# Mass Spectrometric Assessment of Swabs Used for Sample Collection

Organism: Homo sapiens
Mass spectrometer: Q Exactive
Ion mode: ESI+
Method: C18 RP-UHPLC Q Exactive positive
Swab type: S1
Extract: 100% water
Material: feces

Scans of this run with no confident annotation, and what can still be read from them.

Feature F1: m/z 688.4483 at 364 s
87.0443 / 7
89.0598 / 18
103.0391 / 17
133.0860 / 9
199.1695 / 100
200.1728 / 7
Tentatively CCCCCCCCCC(=O)OCCOCCOCCOCCOCCOCCOCCOCCOCCOCCOCC(=O)O (C32H62O14, [M+NH4]+). Confidence 0.50.
Candidates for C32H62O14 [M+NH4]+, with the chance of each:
  0.50 CCCCCCCCCC(=O)OCCOCCOCCOCCOCCOCCOCCOCCOCCOCCOCC(=O)O
  0.05 CCCCCCCCCC(=O)OCCOC(=O)COCCOCCOCCOCCOCCOCCOCCOCCOCCO (in silico)
  0.45 something else

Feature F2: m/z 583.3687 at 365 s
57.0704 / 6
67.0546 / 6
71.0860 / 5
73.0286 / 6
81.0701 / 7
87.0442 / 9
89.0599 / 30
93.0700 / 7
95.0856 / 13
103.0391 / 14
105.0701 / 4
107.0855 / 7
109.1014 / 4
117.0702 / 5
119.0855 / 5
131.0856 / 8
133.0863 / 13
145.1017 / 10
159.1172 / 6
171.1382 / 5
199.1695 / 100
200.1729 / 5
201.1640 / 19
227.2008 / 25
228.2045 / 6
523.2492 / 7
[M+H]+ of C28H54O12; a weak lead is CCCCCCCCCC(=O)OCCOCCOCCOCCOCCOCCOCCOCCOCC(=O)O or something close to it. Confidence 0.51.
Candidates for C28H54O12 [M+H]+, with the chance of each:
  0.34 CCCCCCCCCC(=O)OCCOCCOCCOCCOCCOCCOCCOCCOCC(=O)O
  0.66 something else

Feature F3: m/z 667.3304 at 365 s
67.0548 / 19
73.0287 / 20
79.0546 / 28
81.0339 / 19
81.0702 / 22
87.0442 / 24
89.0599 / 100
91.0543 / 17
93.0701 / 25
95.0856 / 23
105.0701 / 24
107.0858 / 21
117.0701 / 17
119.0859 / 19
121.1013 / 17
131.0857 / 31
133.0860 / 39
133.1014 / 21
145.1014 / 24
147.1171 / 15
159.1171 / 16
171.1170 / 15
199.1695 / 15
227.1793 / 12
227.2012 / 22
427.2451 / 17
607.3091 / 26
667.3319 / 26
Neutral losses: C2H4O2 to 607.3091. Ion C32H52NaO13+, likely [M+Na]+ of C32H52O13; structure open. This ion alone may not settle the call. Confidence 0.80.

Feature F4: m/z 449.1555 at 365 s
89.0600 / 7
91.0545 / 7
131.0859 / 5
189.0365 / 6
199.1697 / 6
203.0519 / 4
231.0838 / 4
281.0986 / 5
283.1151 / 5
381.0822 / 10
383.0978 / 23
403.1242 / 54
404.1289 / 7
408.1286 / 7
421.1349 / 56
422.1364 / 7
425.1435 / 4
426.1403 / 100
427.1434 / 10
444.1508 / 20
Low-mass fragments fit 131.0859 C10H11+, 91.0545 C7H7+, 89.0600 C4H9O2+.

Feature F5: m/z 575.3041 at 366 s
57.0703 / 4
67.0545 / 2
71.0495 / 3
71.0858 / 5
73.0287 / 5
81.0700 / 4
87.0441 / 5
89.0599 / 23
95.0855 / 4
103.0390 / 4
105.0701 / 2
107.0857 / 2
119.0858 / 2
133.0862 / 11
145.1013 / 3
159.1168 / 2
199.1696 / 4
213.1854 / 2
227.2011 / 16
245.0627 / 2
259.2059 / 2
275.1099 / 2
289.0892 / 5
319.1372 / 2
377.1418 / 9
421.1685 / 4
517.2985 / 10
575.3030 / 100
Low-mass fragments fit 89.0599 C4H9O2+, 87.0441 C4H7O2+, 73.0287 C3H5O2+. Tentative formulas, best first: C26H48NaO12+ (100% of fragment height); C32H47O7S+ (100% of fragment height).

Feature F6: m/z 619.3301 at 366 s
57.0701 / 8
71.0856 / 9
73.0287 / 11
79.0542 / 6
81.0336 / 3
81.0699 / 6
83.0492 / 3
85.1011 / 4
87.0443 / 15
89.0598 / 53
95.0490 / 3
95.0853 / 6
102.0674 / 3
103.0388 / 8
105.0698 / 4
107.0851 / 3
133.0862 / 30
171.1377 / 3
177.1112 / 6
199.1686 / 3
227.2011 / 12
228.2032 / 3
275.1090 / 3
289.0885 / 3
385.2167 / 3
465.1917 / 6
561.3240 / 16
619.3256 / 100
Low-mass fragments fit 89.0598 C4H9O2+, 87.0443 C4H7O2+, 73.0287 C3H5O2+.

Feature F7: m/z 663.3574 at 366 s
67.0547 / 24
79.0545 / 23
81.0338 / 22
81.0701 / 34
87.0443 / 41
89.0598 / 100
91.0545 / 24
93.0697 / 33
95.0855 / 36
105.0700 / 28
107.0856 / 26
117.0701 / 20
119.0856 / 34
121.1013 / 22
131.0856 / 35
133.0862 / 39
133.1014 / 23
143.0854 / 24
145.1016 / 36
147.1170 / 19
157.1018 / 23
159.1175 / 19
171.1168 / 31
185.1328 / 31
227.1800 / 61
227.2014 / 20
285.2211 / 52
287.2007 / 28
Ion C30H56NaO14+, likely [M+Na]+ of C30H56O14; structure open. This ion alone may not settle the call. Confidence 0.80.

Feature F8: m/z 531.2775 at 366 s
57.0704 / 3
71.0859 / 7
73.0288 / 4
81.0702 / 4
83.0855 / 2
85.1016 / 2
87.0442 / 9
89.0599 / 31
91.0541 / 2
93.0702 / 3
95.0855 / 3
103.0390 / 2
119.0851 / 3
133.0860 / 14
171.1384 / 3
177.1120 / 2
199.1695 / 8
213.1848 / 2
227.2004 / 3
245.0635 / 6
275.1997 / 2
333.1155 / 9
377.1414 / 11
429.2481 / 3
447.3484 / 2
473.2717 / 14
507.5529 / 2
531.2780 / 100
Ion formula probably C24H44NaO11+. Confidence 0.79.
